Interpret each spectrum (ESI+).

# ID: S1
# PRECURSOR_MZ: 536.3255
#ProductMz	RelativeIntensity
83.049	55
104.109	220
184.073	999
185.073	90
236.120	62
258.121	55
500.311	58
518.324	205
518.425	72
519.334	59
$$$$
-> A weak lead: LPC 18:2;O, C26H50NO8P, [M+H]+. Confidence 0.91. Retention 11.9 min.
Assigned peaks: m/z 83.049 C5H7O+ | m/z 184.073 C5H15NO4P+ | m/z 500.311 C26H47NO6P+ loss of 2 H2O | m/z 518.324 C26H49NO7P+ loss of H2O

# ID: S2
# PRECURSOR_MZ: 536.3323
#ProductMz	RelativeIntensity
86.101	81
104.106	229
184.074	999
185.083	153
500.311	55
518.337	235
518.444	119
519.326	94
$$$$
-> A weak lead: LPC 18:2;O, C26H50NO8P, [M+H]+. Confidence 0.90. Retention 11.9 min.
Assigned peaks: m/z 104.106 C5H14NO+ | m/z 500.311 C26H47NO6P+ loss of 2 H2O

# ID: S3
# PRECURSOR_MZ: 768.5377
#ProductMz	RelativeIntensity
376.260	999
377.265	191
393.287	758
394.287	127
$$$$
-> Tentative composition C42H70N7O6+. Another ion of the same compound would help confirm this. Confidence 0.65. Retention 12.9 min.

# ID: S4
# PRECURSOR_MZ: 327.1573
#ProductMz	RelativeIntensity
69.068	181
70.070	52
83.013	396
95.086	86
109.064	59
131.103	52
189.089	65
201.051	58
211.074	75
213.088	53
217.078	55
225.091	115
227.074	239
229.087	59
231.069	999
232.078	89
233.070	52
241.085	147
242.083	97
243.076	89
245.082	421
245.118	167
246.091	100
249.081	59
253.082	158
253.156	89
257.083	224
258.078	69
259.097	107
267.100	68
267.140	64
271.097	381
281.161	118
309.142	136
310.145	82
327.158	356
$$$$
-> Ion formula C20H23O4+; adduct and structure open. Confidence 1.00. Retention 14.4 min.
Assigned peaks: m/z 69.068 C5H9+ | m/z 83.013 C4H3O2+ | m/z 95.086 C7H11+ | m/z 109.064 C7H9O+ | m/z 189.089 C12H13O2+ loss of C8H10O2 | m/z 211.074 C14H11O2+ loss of C6H12O2 | m/z 213.088 C14H13O2+ loss of C6H10O2 | m/z 225.091 C15H13O2+ loss of C5H10O2 | m/z 229.087 C14H13O3+ loss of C6H10O | m/z 241.085 C15H13O3+ loss of C5H10O | m/z 245.082 C14H13O4+ loss of C6H10 | m/z 245.118 C15H17O3+ loss of C5H6O | m/z 253.156 C18H21O+ loss of C2H2O3 | m/z 257.083 C15H13O4+ loss of C5H10 | m/z 259.097 C15H15O4+ loss of C5H8 | m/z 267.100 C17H15O3+ loss of C3H8O | m/z 267.140 C18H19O2+ loss of C2H4O2 | m/z 271.097 C16H15O4+ loss of C4H8 | m/z 327.158 precursor

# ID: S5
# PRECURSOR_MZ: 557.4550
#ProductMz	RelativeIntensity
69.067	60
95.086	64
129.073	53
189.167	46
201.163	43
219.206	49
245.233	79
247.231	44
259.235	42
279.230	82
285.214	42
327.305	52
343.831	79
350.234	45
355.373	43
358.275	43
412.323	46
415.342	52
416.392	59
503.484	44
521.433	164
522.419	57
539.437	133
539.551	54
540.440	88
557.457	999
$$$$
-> Tentative composition C36H61O4+. Retention 15.8 min.

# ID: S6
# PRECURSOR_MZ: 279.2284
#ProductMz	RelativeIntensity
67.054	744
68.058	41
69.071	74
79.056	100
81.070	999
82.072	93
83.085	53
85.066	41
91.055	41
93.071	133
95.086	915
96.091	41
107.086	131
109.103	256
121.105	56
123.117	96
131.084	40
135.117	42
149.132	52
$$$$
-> Tentative composition C18H31O2+. This scan alone may not settle the call. Confidence 0.89. Retention 15.8 min.
Assigned peaks: m/z 67.054 C5H7+ | m/z 69.071 C5H9+ | m/z 79.056 C6H7+ | m/z 81.070 C6H9+ loss of C12H22O2 | m/z 83.085 C6H11+ loss of C12H20O2 | m/z 85.066 C5H9O+ loss of C13H22O | m/z 91.055 C7H7+ loss of C11H24O2 | m/z 93.071 C7H9+ loss of C11H22O2 | m/z 95.086 C7H11+ loss of C11H20O2 | m/z 107.086 C8H11+ loss of C10H20O2 | m/z 109.103 C8H13+ loss of C10H18O2 | m/z 123.117 C9H15+ loss of C9H16O2 | m/z 131.084 C10H11+ loss of C8H20O2 | m/z 135.117 C10H15+ loss of C8H16O2 | m/z 149.132 C11H17+ loss of C7H14O2

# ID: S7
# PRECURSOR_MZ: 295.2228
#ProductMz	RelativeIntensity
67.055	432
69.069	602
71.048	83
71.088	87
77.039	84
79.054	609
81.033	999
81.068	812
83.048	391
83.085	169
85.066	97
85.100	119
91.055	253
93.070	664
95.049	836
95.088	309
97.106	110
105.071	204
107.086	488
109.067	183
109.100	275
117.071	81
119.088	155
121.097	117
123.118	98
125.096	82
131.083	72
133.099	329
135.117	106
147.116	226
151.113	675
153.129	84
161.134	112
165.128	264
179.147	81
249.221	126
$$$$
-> A weak lead: FA 18:3;O, C18H30O3, [M+H]+. Confidence 0.69. Retention 16.5 min.
Assigned peaks: m/z 67.055 C5H7+ | m/z 69.069 C5H9+ | m/z 71.048 C4H7O+ | m/z 77.039 C6H5+ | m/z 79.054 C6H7+ | m/z 81.033 C5H5O+ | m/z 81.068 C6H9+ | m/z 83.048 C5H7O+ | m/z 83.085 C6H11+ | m/z 85.066 C5H9O+ | m/z 85.100 C6H13+ | m/z 91.055 C7H7+ | m/z 93.070 C7H9+ | m/z 95.049 C6H7O+ | m/z 105.071 C8H9+ loss of C10H22O3 | m/z 107.086 C8H11+ loss of C10H20O3 | m/z 109.067 C7H9O+ loss of C11H22O2 | m/z 109.100 C8H13+ loss of C10H18O3 | m/z 117.071 C9H9+ loss of C9H22O3 | m/z 123.118 C9H15+ loss of C9H16O3 | m/z 125.096 C8H13O+ loss of C10H18O2 | m/z 135.117 C10H15+ loss of C8H16O3 | m/z 147.116 C11H15+ loss of C7H16O3 | m/z 151.113 C10H15O+ loss of C8H16O2 | m/z 153.129 C10H17O+ loss of C8H14O2 | m/z 165.128 C11H17O+ loss of C7H14O2 | m/z 249.221 C17H29O+ loss of CH2O2

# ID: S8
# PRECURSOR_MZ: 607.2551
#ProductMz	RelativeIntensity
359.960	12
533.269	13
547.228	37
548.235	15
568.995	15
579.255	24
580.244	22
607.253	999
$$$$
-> Tentative composition C32H40NaO10+. This scan alone may not settle the call. Confidence 0.64. Retention 19.2 min.
Assigned peaks: m/z 547.228 C30H36NaO8+ loss of C2H4O2 | m/z 579.255 C31H40NaO9+ loss of CO | m/z 607.253 precursor

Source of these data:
Sample origin: Myoporum acuminatum
Mass spectrometer: micrOTOF-Q II
Setting: widespread
Material: leaf extract
Phylogenetic clade: ag
Dataset: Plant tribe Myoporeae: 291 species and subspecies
